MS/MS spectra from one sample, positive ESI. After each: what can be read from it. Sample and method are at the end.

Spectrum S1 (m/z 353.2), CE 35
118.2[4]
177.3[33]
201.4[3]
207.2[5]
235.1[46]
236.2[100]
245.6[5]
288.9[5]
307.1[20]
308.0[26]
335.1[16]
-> Ion formula probably C24H33O2+. This spectrum alone may not be enough to confirm it. tR 379 s.

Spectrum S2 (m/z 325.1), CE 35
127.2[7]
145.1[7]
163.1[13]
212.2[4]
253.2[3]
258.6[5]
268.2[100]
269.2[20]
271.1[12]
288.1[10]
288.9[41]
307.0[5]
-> Ion formula probably C12H21O10+. This spectrum alone may not be enough to confirm it. tR 382 s.

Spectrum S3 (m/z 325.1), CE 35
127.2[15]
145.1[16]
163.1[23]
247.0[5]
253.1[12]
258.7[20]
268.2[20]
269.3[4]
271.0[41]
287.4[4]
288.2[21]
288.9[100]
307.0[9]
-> Ion formula probably C12H21O10+. This spectrum alone may not be enough to confirm it. tR 389 s.

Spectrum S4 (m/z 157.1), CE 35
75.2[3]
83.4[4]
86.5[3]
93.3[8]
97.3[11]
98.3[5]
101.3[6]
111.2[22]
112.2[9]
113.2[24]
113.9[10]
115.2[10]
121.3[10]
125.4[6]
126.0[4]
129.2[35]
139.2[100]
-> Ion formula probably C7H13N2O2+. This spectrum alone may not be enough to confirm it. tR 390 s.

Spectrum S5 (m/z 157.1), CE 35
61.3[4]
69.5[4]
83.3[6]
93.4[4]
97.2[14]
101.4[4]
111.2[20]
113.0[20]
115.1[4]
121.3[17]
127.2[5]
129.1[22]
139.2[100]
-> Ion formula probably C7H13N2O2+. This spectrum alone may not be enough to confirm it. tR 392 s.

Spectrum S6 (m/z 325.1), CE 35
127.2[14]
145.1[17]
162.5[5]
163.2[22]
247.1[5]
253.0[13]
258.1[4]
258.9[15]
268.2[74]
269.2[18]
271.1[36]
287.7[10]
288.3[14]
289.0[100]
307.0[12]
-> Ion formula probably C12H21O10+. This spectrum alone may not be enough to confirm it. tR 397 s.

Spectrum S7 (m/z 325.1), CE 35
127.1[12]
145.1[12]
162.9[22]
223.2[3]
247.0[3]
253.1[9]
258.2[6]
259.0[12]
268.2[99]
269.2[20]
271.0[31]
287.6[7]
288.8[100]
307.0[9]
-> Ion formula probably C12H21O10+. This spectrum alone may not be enough to confirm it. tR 399 s.

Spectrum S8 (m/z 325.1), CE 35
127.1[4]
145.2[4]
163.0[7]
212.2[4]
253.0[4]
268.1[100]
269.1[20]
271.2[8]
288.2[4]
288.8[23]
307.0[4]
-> Ion formula probably C12H21O10+. This spectrum alone may not be enough to confirm it. tR 401 s.

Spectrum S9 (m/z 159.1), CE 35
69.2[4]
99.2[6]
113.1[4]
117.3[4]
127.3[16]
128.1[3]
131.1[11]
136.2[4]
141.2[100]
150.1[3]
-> Ion formula probably C7H15N2O2+. This spectrum alone may not be enough to confirm it. tR 416 s.

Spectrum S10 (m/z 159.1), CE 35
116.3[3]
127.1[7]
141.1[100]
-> Ion formula probably C7H15N2O2+. This spectrum alone may not be enough to confirm it. tR 420 s.

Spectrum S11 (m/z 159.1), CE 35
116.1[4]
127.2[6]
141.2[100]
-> Ion formula probably C7H15N2O2+. This spectrum alone may not be enough to confirm it. tR 422 s.

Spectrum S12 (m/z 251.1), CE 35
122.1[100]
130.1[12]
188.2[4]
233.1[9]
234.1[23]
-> Ion formula probably C8H15N2O5S+. This spectrum alone may not be enough to confirm it. Estimated probability 0.72. tR 422 s.
Ranked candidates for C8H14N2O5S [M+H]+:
- CC(O)C(=O)NC(CS)C(=O)NCC(=O)O (in silico): 13%
- none of these: 87%

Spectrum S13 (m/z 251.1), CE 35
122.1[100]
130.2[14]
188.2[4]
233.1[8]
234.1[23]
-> Ion formula probably C8H15N2O5S+. This spectrum alone may not be enough to confirm it. tR 424 s.

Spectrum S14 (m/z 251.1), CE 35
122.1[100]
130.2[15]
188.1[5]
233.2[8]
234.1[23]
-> Ion formula probably C8H15N2O5S+. This spectrum alone may not be enough to confirm it. tR 426 s.

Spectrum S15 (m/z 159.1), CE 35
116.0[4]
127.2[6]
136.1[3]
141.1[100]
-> Ion formula probably C7H15N2O2+. This spectrum alone may not be enough to confirm it. tR 427 s.

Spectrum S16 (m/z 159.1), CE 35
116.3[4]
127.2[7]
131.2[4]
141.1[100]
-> Ion formula probably C7H15N2O2+. This spectrum alone may not be enough to confirm it. tR 430 s.

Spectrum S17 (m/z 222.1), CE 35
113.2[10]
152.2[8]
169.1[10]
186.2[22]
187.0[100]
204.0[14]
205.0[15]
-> Ion formula probably C7H12NO7+. This spectrum alone may not be enough to confirm it. tR 430 s.

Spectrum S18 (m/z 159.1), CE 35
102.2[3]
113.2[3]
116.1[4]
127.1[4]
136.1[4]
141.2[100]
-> Ion formula probably C7H15N2O2+. This spectrum alone may not be enough to confirm it. tR 432 s.

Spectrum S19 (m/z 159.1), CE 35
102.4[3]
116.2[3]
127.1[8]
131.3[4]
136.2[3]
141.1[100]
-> Ion formula probably C7H15N2O2+. This spectrum alone may not be enough to confirm it. tR 436 s.

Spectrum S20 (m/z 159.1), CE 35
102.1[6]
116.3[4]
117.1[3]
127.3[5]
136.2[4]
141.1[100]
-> Ion formula probably C7H15N2O2+. This spectrum alone may not be enough to confirm it. The spectrum may be mixed. tR 439 s.

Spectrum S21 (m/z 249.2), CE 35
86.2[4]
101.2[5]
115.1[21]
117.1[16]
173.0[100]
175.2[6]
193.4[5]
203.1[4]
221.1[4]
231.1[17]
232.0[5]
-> Ion formula probably C13H29O4+. This spectrum alone may not be enough to confirm it. tR 499 s.

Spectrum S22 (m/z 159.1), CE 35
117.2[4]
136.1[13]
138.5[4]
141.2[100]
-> Ion formula probably C7H15N2O2+. This spectrum alone may not be enough to confirm it. tR 502 s.

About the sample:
Organism listed for the study: Spinacia oleracea
Mass spectrometer: LTQ-FT (Thermo Fisher Scientific)
This injection: organism: Spinacia oleracea; cultivar: Kanaji; tissue: leaf
Project: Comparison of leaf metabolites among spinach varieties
